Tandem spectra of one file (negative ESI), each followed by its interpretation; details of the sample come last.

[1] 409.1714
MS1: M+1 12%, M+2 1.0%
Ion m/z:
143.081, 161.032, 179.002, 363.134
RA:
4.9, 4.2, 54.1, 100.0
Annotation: Tentative composition C17H29O11-. A better scan would help confirm this. Some main peaks are unassigned, so the spectrum may be mixed. RT 1698 s. Collision energy 35.

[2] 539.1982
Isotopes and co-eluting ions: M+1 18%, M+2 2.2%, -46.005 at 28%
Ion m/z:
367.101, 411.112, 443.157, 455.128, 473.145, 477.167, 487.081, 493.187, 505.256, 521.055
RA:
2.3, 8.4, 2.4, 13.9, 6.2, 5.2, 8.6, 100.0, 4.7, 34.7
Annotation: Tentative composition C22H35O15-. A better scan would help confirm this. RT 1704 s. Collision energy 35.

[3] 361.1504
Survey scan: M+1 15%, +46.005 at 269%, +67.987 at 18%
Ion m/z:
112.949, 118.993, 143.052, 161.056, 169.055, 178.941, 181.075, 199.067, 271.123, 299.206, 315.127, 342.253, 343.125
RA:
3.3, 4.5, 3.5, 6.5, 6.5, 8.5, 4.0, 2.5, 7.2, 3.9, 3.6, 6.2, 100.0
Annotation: Tentative composition C16H25O9-. Another ion of the same compound would help confirm this. Some main peaks are unassigned, so the spectrum may be mixed. RT 1705 s. Collision energy 35.

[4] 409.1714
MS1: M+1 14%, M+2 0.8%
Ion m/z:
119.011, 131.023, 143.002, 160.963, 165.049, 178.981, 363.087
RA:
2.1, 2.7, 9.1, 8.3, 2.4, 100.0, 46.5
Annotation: Tentative composition C17H29O11-. A better scan would help confirm this. Some main peaks are unassigned, so the spectrum may be mixed. RT 1719 s. Collision energy 35.

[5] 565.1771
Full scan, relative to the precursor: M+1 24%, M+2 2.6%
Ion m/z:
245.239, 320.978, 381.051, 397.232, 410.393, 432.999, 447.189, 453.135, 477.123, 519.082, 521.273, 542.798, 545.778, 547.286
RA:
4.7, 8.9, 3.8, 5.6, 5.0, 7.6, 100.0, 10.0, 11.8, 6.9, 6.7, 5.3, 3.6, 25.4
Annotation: Tentative composition C23H33O16-. RT 1722 s. Collision energy 35.
Assigned peaks: 447.189: C20H31O11-

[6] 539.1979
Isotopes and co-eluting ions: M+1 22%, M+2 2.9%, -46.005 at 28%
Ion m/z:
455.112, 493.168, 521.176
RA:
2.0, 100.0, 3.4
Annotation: Candidate ion formulas, none certain: C35H27N2O4- (65% of fragment height). RT 1731 s. Collision energy 35.

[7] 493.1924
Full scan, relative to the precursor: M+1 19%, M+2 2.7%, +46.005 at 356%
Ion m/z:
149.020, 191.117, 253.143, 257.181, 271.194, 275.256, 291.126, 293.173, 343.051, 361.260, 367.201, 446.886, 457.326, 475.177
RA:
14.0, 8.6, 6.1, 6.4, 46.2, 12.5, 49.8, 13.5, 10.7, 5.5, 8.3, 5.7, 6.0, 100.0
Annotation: Tentative composition C21H33O13-. Another ion of the same compound would help confirm this. RT 1732 s. Collision energy 35.

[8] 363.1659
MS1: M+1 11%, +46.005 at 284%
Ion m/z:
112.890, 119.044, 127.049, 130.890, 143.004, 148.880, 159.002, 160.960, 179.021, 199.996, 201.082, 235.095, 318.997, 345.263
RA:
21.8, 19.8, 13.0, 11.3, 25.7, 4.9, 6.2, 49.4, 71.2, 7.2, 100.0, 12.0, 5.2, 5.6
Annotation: Tentative composition C16H27O9-. Another ion of the same compound would help confirm this. Some main peaks are unassigned, so the spectrum may be mixed. RT 1734 s. Collision energy 35.

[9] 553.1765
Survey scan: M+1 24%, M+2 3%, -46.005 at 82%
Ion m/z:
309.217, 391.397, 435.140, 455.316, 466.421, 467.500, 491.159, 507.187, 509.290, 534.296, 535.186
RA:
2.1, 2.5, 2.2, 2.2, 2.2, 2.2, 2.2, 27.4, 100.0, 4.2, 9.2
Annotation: Tentative composition C22H33O16-. Another ion of the same compound would help confirm this. Some main peaks are unassigned, so the spectrum may be mixed. RT 1737 s. Collision energy 35.

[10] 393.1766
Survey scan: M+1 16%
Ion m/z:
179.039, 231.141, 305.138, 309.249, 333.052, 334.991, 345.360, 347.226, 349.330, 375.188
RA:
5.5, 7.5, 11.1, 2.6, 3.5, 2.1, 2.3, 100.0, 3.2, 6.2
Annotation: Tentative composition C17H29O10-. A better scan would help confirm this. Some main peaks are unassigned, so the spectrum may be mixed. RT 1740 s. Collision energy 35.

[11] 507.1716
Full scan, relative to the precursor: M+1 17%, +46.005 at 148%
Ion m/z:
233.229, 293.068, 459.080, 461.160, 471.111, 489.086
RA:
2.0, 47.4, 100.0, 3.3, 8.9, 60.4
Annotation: Tentative composition C19H30F3O12-. Another ion of the same compound would help confirm this. Some main peaks are unassigned, so the spectrum may be mixed. RT 1743 s. Collision energy 35.

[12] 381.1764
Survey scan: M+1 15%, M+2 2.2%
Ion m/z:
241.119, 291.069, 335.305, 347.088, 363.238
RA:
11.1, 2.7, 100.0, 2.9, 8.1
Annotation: Tentative composition C16H29O10-. A better scan would help confirm this. Some main peaks are unassigned, so the spectrum may be mixed. RT 1746 s. Collision energy 35.

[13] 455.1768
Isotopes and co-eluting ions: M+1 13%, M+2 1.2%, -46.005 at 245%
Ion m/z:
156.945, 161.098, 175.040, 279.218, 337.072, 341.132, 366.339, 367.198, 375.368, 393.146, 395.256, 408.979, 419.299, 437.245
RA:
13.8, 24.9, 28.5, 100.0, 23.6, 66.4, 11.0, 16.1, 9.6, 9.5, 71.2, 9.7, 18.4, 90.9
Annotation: Tentative composition C18H31O13-. RT 1747 s. Collision energy 35.

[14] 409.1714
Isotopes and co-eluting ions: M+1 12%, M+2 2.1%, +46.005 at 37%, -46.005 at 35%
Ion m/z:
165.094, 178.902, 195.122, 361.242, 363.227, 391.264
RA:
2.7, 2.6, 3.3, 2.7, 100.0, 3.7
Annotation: Ion formula C17H29O11-; adduct and structure open. A better scan would help confirm this. Some main peaks are unassigned, so the spectrum may be mixed. RT 1749 s. Collision energy 35.

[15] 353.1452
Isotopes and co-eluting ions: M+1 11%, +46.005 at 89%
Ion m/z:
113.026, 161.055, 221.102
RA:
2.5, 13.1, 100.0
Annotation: Tentative composition C14H25O10-. RT 1750 s. Collision energy 35.

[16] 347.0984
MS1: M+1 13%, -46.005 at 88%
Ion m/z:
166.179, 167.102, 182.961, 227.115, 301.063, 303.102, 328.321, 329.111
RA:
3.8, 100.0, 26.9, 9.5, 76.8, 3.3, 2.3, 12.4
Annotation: Tentative composition C14H19O10-. Another ion of the same compound would help confirm this. Some main peaks are unassigned, so the spectrum may be mixed. RT 1752 s. Collision energy 35.

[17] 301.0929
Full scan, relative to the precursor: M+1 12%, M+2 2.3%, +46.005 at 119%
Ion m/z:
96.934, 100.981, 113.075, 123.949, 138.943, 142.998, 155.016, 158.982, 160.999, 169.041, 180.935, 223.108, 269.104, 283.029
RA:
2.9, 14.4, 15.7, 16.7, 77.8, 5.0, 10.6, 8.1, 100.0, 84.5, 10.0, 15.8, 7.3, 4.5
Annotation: Tentative composition C13H17O8-. A better scan would help confirm this. Some main peaks are unassigned, so the spectrum may be mixed. RT 1755 s. Collision energy 35.

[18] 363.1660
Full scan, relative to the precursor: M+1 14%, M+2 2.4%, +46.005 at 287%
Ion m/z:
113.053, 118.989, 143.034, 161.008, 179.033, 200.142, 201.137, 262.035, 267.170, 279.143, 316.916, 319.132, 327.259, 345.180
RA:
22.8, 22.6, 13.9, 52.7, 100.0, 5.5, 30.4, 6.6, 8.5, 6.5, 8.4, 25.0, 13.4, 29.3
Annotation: Tentative composition C16H27O9-. Another ion of the same compound would help confirm this. Some main peaks are unassigned, so the spectrum may be mixed. RT 1756 s. Collision energy 35.

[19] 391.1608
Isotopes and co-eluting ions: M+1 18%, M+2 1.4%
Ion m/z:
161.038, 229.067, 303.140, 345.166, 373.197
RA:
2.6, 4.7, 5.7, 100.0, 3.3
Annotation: Tentative composition C17H27O10-. A better scan would help confirm this. Some main peaks are unassigned, so the spectrum may be mixed. RT 1757 s. Collision energy 35.

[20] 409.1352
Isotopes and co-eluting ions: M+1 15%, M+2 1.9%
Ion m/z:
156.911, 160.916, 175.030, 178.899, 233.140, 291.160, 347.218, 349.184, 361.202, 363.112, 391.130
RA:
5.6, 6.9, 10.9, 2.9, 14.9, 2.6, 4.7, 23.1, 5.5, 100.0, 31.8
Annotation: Tentative composition C16H25O12-. Another ion of the same compound would help confirm this. Some main peaks are unassigned, so the spectrum may be mixed. RT 1762 s. Collision energy 35.

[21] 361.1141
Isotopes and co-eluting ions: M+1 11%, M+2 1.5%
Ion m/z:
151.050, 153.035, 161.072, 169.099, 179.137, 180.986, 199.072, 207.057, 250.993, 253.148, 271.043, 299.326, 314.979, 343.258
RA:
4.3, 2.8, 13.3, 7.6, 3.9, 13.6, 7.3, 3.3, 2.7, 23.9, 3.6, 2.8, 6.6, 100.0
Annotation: Tentative composition C15H21O10-. Another ion of the same compound would help confirm this. Some main peaks are unassigned, so the spectrum may be mixed. RT 1768 s. Collision energy 35.

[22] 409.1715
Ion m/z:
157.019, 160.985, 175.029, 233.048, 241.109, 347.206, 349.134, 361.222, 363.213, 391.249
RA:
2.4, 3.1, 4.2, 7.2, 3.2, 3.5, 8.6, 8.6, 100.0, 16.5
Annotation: Tentative composition C17H29O11-. A better scan would help confirm this. Some main peaks are unassigned, so the spectrum may be mixed. The spectrum may be mixed. RT 1775 s. Collision energy 35.

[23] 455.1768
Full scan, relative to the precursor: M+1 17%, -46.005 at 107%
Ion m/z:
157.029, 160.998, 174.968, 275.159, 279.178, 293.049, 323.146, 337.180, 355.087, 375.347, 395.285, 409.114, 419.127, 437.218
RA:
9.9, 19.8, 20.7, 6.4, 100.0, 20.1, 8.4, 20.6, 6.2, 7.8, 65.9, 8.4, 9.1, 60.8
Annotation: Tentative composition C18H31O13-. A better scan would help confirm this. Some main peaks are unassigned, so the spectrum may be mixed. RT 1778 s. Collision energy 35.

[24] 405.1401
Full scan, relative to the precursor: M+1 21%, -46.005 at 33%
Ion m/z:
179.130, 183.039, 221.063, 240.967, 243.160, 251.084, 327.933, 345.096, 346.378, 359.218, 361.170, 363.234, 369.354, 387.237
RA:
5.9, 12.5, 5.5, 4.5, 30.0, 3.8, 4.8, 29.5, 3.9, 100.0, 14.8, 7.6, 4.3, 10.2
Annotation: Tentative composition C17H25O11-. A better scan would help confirm this. Some main peaks are unassigned, so the spectrum may be mixed. RT 1781 s. Collision energy 35.

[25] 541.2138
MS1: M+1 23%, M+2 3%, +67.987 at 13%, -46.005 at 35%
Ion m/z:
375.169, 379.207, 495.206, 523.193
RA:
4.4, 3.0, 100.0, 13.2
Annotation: Tentative composition C22H37O15-. RT 1785 s. Collision energy 35.

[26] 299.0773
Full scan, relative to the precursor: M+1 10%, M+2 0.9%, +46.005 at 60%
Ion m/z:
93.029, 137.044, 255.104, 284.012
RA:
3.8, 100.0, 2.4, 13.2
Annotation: Tentative composition C13H15O8-. A better scan would help confirm this. Some main peaks are unassigned, so the spectrum may be mixed. RT 1790 s. Collision energy 35.

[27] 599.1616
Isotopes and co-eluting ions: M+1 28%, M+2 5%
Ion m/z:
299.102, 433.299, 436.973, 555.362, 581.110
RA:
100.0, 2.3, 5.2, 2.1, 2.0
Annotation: Tentative composition C26H31O16-. A better scan would help confirm this. Some main peaks are unassigned, so the spectrum may be mixed. RT 1791 s. Collision energy 35.

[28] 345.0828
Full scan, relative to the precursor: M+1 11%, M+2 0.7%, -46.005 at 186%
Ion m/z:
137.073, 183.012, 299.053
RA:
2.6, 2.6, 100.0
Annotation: Tentative composition C14H17O10-. Another ion of the same compound would help confirm this. Some main peaks are unassigned, so the spectrum may be mixed. RT 1796 s. Collision energy 35.

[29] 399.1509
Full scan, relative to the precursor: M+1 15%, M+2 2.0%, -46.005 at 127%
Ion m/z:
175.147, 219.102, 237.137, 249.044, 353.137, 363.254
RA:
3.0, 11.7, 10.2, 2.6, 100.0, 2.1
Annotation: Ion formula C15H27O12-; adduct and structure open. A better scan would help confirm this. Some main peaks are unassigned, so the spectrum may be mixed. RT 1805 s. Collision energy 35.

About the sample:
Listed for the study as a whole: Petroselinum crispum, blank sample
Instrument: LTQ-FT (Thermo Fisher Scientific)
This injection: cultivar: Paramount; treatment: greenhouse grown, 15N labeled; organism: Petroselinum crispum; tissue: shoot
Dataset: LC-MS analysis of parsley
